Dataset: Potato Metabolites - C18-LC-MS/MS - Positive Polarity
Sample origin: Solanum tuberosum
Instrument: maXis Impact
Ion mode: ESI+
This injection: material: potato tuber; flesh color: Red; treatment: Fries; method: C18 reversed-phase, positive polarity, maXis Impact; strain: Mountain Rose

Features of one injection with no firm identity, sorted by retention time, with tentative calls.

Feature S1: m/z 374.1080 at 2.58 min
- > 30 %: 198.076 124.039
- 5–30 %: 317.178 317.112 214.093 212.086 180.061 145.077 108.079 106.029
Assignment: Tentative composition C15H20NO10+.

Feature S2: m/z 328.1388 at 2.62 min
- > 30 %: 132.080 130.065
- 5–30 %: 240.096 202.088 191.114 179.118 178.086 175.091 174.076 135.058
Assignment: Tentative composition C15H22NO7+. This scan alone may not settle the call.

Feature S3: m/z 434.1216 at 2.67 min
- > 30 %: 233.060 179.048 162.021 144.008 130.052 [C8H6N2+•] 127.039 [C6H7O3+] 116.015 [C4H6NOS+]
- 5–30 %: 432.199 142.032 [C6H8NOS+] 128.040
Assignment: Ion C16H24N3O9S+, likely [M+H]+ of C16H23N3O9S; structure open. Likely class: Carboxylic acids and derivatives. This scan alone may not settle the call. Estimated probability 0.90.

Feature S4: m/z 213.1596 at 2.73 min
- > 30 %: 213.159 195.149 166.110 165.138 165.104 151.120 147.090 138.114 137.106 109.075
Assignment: Composition C11H21N2O2+; not identified further. This scan alone may not settle the call.

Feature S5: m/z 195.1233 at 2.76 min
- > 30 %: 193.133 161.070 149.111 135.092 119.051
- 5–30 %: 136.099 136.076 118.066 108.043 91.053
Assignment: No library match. No confident formula. Low-mass fragments fit 118.066 C8H8N+.

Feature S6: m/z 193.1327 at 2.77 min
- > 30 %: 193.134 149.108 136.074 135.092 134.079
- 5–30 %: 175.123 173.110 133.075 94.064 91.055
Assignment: Ion C11H17N2O+, likely [M+H]+ of C11H16N2O; structure open.

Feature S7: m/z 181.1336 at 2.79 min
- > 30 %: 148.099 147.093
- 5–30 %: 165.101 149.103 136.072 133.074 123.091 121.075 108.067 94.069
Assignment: Ion C10H17N2O+, likely [M+H]+ of C10H16N2O; structure open. Much of the strong signal is not assigned to this ion.

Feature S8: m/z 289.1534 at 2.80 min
- > 30 %: 105.069 [C8H9+]
- 5–30 %: 272.101 199.148 [C15H19+] 199.121 199.089 138.054 [C7H8NO2+] 137.067 136.084 110.066 103.054 [C8H7+]
Assignment: Tentative composition C16H21N2O3+. Estimated probability 0.58.
